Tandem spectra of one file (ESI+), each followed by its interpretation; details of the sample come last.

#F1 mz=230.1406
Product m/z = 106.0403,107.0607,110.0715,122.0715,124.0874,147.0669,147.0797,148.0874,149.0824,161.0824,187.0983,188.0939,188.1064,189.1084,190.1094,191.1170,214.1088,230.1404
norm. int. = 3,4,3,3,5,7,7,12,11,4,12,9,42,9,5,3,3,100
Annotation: C12H16N5+; most likely C12H15N5 as [M+H]+. No structure assigned. A better scan would help confirm this. Observed at 449 s.
Annotated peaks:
  106.0403 = C5H4N3+
  107.0607 = C6H7N2+
  110.0715 = C5H8N3+
  122.0715 = C6H8N3+
  124.0874 = C6H10N3+
  147.0669 = C7H7N4+
  147.0797 = C8H9N3+•
  148.0874 = C8H10N3+
  149.0824 = C7H9N4+
  161.0824 = C8H9N4+
  187.0983 = C10H11N4+
  188.0939 = C9H10N5+
  188.1064 = C10H12N4+•
  190.1094 = C9H12N5+
  214.1088 = C11H12N5+
  230.1404 = precursor

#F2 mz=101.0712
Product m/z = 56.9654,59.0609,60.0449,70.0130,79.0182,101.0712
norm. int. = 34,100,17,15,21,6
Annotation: C4H9N2O+; most likely C4H8N2O as [M+H]+. No structure assigned. A better scan would help confirm this. Observed at 505 s.
Annotated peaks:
  59.0609 = C2H7N2+
  60.0449 = C2H6NO+
  101.0712 = precursor
Ranked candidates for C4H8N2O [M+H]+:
  N-(1-aminoethenyl)acetamide, C=C(N)NC(C)=O (0.15)
  N-(methyliminomethyl)acetamide, CN=CNC(C)=O (0.06)
  something else (0.79)

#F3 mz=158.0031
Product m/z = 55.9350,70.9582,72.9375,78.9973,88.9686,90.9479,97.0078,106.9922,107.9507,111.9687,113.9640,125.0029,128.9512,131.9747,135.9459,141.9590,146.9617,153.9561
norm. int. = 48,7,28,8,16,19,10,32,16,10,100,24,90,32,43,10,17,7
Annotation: Reads as inorganic or metal-containing ion. Observed at 531 s.

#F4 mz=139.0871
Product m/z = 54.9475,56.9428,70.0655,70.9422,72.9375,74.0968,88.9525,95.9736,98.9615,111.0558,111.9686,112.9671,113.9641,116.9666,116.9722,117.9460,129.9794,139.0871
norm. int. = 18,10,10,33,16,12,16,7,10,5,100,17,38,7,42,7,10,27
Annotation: Tentative composition C7H11N2O+. This spectrum alone may not be enough to confirm it. Much of the strong signal is not assigned to this ion. Observed at 529 s.

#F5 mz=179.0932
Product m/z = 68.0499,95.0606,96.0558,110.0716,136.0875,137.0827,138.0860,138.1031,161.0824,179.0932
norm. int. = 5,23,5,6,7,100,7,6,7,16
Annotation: C8H11N4O+; most likely C8H10N4O as [M+H]+. No structure assigned. Observed at 456 s.
Annotated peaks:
  68.0499 = C4H6N+
  95.0606 = C5H7N2+
  96.0558 = C4H6N3+
  110.0716 = C5H8N3+
  136.0875 = C7H10N3+
  137.0827 = C6H9N4+
  161.0824 = C8H9N4+
  179.0932 = precursor

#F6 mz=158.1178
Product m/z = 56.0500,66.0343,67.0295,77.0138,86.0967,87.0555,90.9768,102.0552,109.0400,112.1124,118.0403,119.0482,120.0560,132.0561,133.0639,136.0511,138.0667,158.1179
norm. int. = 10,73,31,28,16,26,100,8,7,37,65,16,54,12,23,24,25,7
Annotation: C8H16NO2+; most likely C8H15NO2 as [M+H]+. No structure assigned. Much of the strong signal is not assigned to this ion. Observed at 463 s.

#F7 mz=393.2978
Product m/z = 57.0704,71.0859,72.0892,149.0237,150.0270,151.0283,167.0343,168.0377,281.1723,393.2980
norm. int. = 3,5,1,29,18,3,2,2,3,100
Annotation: The ion is C22H42NaO4+. Observed at 448 s.

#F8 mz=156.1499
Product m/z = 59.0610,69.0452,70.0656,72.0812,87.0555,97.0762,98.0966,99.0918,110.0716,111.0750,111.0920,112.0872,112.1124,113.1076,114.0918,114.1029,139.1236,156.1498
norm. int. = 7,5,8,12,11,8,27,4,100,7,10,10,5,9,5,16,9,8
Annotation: C8H18N3+; most likely C8H17N3 as [M+H]+. No structure assigned. Much of the strong signal is not assigned to this ion. Observed at 411 s.

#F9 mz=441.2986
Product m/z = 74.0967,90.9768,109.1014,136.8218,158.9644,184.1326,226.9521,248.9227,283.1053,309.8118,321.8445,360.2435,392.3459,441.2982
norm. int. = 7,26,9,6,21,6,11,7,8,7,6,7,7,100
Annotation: Tentative composition C26H42NaO4+. A better scan would help confirm this. Observed at 460 s.

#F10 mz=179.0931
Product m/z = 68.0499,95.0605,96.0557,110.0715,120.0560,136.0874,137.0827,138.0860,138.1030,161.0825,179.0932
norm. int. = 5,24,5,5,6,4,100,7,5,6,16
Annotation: C8H11N4O+; most likely C8H10N4O as [M+H]+. No structure assigned. Observed at 435 s.
Annotated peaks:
  68.0499 = C4H6N+
  95.0605 = C5H7N2+
  96.0557 = C4H6N3+
  110.0715 = C5H8N3+
  120.0560 = C6H6N3+
  136.0874 = C7H10N3+
  137.0827 = C6H9N4+
  161.0825 = C8H9N4+
  179.0932 = precursor

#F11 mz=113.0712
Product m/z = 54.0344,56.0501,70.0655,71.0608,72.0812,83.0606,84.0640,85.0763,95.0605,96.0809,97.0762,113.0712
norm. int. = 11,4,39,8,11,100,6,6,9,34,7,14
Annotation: C5H9N2O+; most likely C5H8N2O as [M+H]+. No structure assigned. Observed at 408 s.
Annotated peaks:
  54.0344 = C3H4N+
  56.0501 = C3H6N+
  70.0655 = C4H8N+
  71.0608 = C3H7N2+
  83.0606 = C4H7N2+
  85.0763 = C4H9N2+
  95.0605 = C5H7N2+
  113.0712 = precursor

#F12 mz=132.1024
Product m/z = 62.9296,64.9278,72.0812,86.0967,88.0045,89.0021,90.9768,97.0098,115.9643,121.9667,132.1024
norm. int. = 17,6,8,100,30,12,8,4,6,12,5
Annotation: [M+H]+ of C6H13NO2; a weak lead is Leucine, CC(C)CC(N)C(=O)O or something close to it. Likely class: Carboxylic acids and derivatives. Observed at 349 s.
Annotated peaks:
  72.0812 = C4H10N+
  86.0967 = C5H12N+
  132.1024 = precursor
Ranked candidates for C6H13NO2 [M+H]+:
  Leucine, CC(C)CC(N)C(=O)O (0.67)
  Isoleucine, CCC(C)C(N)C(=O)O (0.06)
  something else (0.27)

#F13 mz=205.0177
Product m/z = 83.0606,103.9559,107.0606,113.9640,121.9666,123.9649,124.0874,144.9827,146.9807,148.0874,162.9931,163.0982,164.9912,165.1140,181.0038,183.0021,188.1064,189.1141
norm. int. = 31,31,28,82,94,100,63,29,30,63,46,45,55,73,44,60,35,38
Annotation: Likely iron adduct ion: FeC7H9N4+. A better scan would help confirm this. Observed at 496 s.

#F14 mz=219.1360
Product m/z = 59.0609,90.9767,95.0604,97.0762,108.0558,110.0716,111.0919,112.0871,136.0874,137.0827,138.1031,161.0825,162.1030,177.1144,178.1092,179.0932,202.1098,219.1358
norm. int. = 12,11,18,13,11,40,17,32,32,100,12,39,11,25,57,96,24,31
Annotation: The ion is C10H15N6+. A better scan would help confirm this. Observed at 484 s.
Annotated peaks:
  59.0609 = C2H7N2+
  95.0604 = C5H7N2+
  97.0762 = C5H9N2+
  108.0558 = C5H6N3+
  110.0716 = C5H8N3+
  111.0919 = C6H11N2+
  112.0871 = C5H10N3+
  136.0874 = C7H10N3+
  137.0827 = C6H9N4+
  138.1031 = C7H12N3+
  161.0825 = C8H9N4+
  162.1030 = C9H12N3+
  178.1092 = C8H12N5+
  202.1098 = C10H12N5+
  219.1358 = precursor

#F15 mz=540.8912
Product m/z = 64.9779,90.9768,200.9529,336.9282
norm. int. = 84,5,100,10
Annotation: Reads as inorganic or metal-containing ion. Observed at 452 s.

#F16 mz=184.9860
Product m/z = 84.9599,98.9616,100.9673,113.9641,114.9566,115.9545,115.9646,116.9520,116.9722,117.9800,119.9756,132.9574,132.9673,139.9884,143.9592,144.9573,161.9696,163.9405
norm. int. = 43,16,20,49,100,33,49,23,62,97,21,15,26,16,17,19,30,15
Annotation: Reads as inorganic or metal-containing ion. Observed at 516 s.

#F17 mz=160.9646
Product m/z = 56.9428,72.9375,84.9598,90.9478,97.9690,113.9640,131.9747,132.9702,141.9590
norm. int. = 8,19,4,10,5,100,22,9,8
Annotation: Reads as inorganic or metal-containing ion. Observed at 586 s.

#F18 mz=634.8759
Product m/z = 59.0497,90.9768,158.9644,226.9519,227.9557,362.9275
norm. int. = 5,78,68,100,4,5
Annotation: Reads as inorganic or metal-containing ion. Observed at 490 s.

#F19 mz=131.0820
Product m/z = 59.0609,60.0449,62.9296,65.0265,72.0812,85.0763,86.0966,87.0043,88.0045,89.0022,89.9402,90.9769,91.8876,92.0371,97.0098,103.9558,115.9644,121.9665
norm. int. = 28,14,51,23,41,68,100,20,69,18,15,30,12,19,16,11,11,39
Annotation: Tentative composition C5H11N2O2+. This ion alone may not settle the call. Much of the strong signal is not assigned to this ion. Observed at 425 s.

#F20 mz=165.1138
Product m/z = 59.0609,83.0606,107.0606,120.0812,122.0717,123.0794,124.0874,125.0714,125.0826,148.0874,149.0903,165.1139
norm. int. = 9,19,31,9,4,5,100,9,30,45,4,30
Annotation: The ion is C8H13N4+. A better scan would help confirm this. Observed at 417 s.
Annotated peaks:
  59.0609 = C2H7N2+
  83.0606 = C4H7N2+
  107.0606 = C6H7N2+
  122.0717 = C6H8N3+
  124.0874 = C6H10N3+
  125.0826 = C5H9N4+
  148.0874 = C8H10N3+
  165.1139 = precursor

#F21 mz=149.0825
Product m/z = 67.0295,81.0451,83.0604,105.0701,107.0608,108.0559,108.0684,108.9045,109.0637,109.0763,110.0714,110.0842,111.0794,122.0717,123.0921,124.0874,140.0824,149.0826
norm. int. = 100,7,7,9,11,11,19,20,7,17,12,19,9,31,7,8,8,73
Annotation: C7H9N4+; most likely C7H8N4 as [M+H]+. No structure assigned. Observed at 418 s.
Annotated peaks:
  67.0295 = C3H3N2+
  81.0451 = C4H5N2+
  83.0604 = C4H7N2+
  107.0608 = C6H7N2+
  108.0559 = C5H6N3+
  108.0684 = C6H8N2+•
  109.0763 = C6H9N2+
  110.0714 = C5H8N3+
  122.0717 = C6H8N3+
  149.0826 = precursor
Ranked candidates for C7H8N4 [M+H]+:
  (2,6-dimethylpyrimidin-4-yl)cyanamide, Cc1cc(NC#N)nc(C)n1 (0.39)
  (4,6-Dimethylpyrimidin-2-yl)cyanamide, Cc1cc(C)nc(NC#N)n1 (0.28)
  5,7-dimethyl-[1,2,4]triazolo[1,5-a]pyrimidine, Cc1cc(C)n2ncnc2n1 (0.06)
  something else (0.27)

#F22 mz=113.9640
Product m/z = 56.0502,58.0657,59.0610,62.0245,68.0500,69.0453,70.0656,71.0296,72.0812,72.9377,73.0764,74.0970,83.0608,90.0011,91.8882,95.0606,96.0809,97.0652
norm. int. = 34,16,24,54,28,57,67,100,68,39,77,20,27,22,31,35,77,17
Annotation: No annotation. Observed at 373 s.

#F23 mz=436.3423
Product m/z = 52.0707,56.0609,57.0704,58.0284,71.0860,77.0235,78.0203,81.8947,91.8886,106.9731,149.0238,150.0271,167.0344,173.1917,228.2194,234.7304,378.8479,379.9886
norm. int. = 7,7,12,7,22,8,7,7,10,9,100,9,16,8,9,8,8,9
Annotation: C26H46NO4+; most likely C26H42O4 as [M+NH4]+. No structure assigned. Likely class: Benzene and substituted derivatives. A better scan would help confirm this. Observed at 458 s.
Annotated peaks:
  57.0704 = C4H9+
  71.0860 = C5H11+
  77.0235 = C2H5O3+
  149.0238 = C8H5O3+
  167.0344 = C8H7O4+
Ranked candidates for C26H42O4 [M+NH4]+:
  Dinonyl phthalate, CCCCCCCCCOC(=O)c1ccccc1C(=O)OCCCCCCCCC (0.10)
  Octyl decyl phthalate, CCCCCCCCCCOC(=O)c1ccccc1C(=O)OCCCCCCCC (0.05)
  1-O-heptyl 2-O-undecyl benzene-1,2-dicarboxylate, CCCCCCCCCCCOC(=O)c1ccccc1C(=O)OCCCCCCC (0.03)
  bis(2-ethylheptyl) benzene-1,2-dicarboxylate, CCCCCC(CC)COC(=O)c1ccccc1C(=O)OCC(CC)CCCCC (0.03)
  something else (0.79)

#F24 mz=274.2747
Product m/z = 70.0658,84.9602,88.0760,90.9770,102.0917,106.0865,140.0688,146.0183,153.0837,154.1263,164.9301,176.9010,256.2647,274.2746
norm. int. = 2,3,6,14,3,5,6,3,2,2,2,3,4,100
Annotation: The ion is C16H36NO2+. Observed at 506 s.

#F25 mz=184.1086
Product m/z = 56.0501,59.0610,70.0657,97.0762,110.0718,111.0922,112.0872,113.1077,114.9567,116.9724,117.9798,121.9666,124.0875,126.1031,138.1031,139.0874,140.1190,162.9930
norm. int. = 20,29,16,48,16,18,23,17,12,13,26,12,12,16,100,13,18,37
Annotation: C8H14N3O2+; most likely C8H13N3O2 as [M+H]+. No structure assigned. Observed at 439 s.
Annotated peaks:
  56.0501 = C3H6N+
  59.0610 = C2H7N2+
  70.0657 = C4H8N+
  97.0762 = C5H9N2+
  110.0718 = C5H8N3+
  111.0922 = C6H11N2+
  112.0872 = C5H10N3+
  113.1077 = C6H13N2+
  124.0875 = C6H10N3+
  126.1031 = C6H12N3+
  138.1031 = C7H12N3+
  139.0874 = C7H11N2O+
  140.1190 = C7H14N3+

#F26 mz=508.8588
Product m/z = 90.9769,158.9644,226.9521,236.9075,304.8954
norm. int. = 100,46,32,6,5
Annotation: Reads as inorganic or metal-containing ion. Observed at 501 s.

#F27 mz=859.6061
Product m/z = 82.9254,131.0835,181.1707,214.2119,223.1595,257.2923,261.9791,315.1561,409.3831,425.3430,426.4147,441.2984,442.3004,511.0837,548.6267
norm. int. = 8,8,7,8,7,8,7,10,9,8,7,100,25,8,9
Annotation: [2M+Na]+ of C26H42O4; a weak lead is Diisononyl phthalate, CC(C)CCCCCCOC(=O)c1ccccc1C(=O)OCCCCCCC(C)C or something close to it. This ion alone may not settle the call. Observed at 464 s.
Annotated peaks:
  315.1561 = C17H24NaO4+

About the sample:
Mass spectrometer: Q Exactive
Run type: blank
Method: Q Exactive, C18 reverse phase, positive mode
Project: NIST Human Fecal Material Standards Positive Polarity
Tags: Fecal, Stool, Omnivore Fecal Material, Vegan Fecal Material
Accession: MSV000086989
